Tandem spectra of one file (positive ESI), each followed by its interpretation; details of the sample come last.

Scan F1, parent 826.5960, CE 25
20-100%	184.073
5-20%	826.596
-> Probably PC 38:4;O, C46H84NO9P, as [M+H]+. Confidence 0.79. Retention time: 9.1 min.
Assigned peaks: 184.073 C5H15NO4P+ | 826.596 precursor

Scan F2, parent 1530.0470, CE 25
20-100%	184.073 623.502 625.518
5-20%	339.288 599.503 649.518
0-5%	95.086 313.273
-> Tentative composition C84H152N2NaO16P2+. This ion alone may not settle the call. Much of the strong signal is not assigned to this ion. Retention time: 9.1 min.

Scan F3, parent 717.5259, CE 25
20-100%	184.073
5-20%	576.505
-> Tentative composition C39H75NO8P+. What was isolated is the M+1 isotope of that ion. Confidence 0.51. The spectrum may be mixed. Retention time: 9.1 min.

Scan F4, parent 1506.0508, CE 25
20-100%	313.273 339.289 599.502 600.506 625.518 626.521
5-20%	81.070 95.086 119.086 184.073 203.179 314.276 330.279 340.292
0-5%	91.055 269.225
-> Tentative composition C82H152N2NaO16P2+. This ion alone may not settle the call. Much of the strong signal is not assigned to this ion. Retention time: 9.1 min.

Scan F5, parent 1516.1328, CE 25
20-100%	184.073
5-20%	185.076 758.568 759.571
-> Probably PC 34:2, C42H80NO8P, as [2M+H]+. This ion alone may not settle the call. Confidence 0.82. Retention time: 9.1 min.
Assigned peaks: 184.073 C5H15NO4P+

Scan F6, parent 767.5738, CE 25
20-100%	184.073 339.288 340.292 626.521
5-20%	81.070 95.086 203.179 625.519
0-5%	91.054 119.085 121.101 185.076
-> Tentative composition C44H81NO7P+. What was isolated is the M+1 isotope of that ion. Confidence 0.80. The spectrum may be mixed. Retention time: 9.1 min.

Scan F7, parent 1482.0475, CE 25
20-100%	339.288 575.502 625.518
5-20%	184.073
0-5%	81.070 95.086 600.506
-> Tentative composition C80H152N2NaO16P2+. This ion alone may not settle the call. Much of the strong signal is not assigned to this ion. Retention time: 9.1 min.

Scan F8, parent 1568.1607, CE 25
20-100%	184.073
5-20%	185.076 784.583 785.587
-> Probably PC 36:3, C44H82NO8P, as [2M+H]+. This ion alone may not settle the call. Confidence 0.77. Retention time: 9.1 min.
Assigned peaks: 184.073 C5H15NO4P+

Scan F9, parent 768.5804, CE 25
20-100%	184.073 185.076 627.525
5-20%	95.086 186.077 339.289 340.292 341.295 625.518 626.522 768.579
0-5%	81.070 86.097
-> Tentative composition C44H81NO7P+. What was isolated is the M+2 isotope of that ion. Confidence 0.79. The spectrum may be mixed. Retention time: 9.1 min.

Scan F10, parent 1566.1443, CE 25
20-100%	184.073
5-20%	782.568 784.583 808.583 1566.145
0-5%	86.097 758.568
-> Tentative composition C86H164N2NaO16P2+. Retention time: 9.1 min.
Assigned peaks: 86.097 C5H12N+ | 1566.145 precursor

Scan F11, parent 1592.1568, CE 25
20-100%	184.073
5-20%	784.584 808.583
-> Tentative composition C90H165N2O16P2+. Retention time: 9.2 min.
Assigned peaks: 184.073 C5H15NO4P+

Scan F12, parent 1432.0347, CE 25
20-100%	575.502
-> The ion is C78H149N2O16P2+. This ion alone may not settle the call. Much of the strong signal is not assigned to this ion. Retention time: 9.2 min.

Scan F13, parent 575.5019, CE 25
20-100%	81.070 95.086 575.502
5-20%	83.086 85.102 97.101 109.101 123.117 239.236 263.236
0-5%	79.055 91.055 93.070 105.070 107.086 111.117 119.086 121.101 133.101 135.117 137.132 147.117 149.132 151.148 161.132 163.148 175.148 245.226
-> Tentative composition C37H67O4+. The call may need more than this one scan. Confidence 0.80. Retention time: 9.2 min.
Assigned peaks: 79.055 C6H7+ | 81.070 C6H9+ | 83.086 C6H11+ | 85.102 C6H13+ | 91.055 C7H7+ | 93.070 C7H9+ | 95.086 C7H11+ | 97.101 C7H13+ | 105.070 C8H9+ | 107.086 C8H11+ | 109.101 C8H13+ | 111.117 C8H15+ | 119.086 C9H11+ | 121.101 C9H13+ | 123.117 C9H15+ | 133.101 C10H13+ | 135.117 C10H15+ | 137.132 C10H17+ | 147.117 C11H15+ | 149.132 C11H17+ | 151.148 C11H19+ | 161.132 C12H17+ | 163.148 C12H19+ | 175.148 C13H19+ | 239.236 C16H31O+ | 245.226 C18H29+ | 263.236 C18H31O+ | 575.502 precursor

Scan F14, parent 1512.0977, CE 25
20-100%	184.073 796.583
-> Probably PC 34:3, C42H78NO8P, as [2M+H]+. This ion alone may not settle the call. Confidence 0.83. Retention time: 9.2 min.
Assigned peaks: 184.073 C5H15NO4P+

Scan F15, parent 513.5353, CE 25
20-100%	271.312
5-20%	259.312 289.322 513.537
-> Ranked ion formulas (unconfirmed): C32H69N2O2+, score 0.46. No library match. Retention time: 9.2 min.

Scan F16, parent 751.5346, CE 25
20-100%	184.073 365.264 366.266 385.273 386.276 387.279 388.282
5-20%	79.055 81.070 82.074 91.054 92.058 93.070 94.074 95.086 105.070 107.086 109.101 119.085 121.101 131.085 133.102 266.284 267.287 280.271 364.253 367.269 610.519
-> Small ions: 133.102 C10H13+, 131.085 C10H11+, 121.101 C9H13+, 119.085 C9H11+, 109.101 C8H13+, 107.086 C8H11+, 105.070 C8H9+, 95.086 C7H11+, 93.070 C7H9+, 91.054 C7H7+, 81.070 C6H9+, 79.055 C6H7+. Formula: undetermined. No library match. Retention time: 9.2 min.

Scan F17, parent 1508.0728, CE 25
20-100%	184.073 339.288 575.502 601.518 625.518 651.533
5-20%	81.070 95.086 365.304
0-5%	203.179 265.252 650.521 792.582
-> Tentative composition C84H153N2O16P2+. This ion alone may not settle the call. Much of the strong signal is not assigned to this ion. Retention time: 9.2 min.

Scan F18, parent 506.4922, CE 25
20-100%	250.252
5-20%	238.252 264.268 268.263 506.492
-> The ion is C33H64NO2+. Retention time: 9.2 min.

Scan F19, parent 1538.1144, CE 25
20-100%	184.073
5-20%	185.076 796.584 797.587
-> Probably PC 34:2, C42H80NO8P, as [2M+Na]+. This ion alone may not settle the call. Confidence 0.88. Retention time: 9.3 min.

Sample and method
Mass spectrometer: Thermo Q Exactive Plus Orbitrap
Study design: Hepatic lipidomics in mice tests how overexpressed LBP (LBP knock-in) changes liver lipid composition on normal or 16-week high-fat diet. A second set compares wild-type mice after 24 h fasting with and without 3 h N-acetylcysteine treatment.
Method: positive mode, reversed phase C18
Run type: pooled QC
Sample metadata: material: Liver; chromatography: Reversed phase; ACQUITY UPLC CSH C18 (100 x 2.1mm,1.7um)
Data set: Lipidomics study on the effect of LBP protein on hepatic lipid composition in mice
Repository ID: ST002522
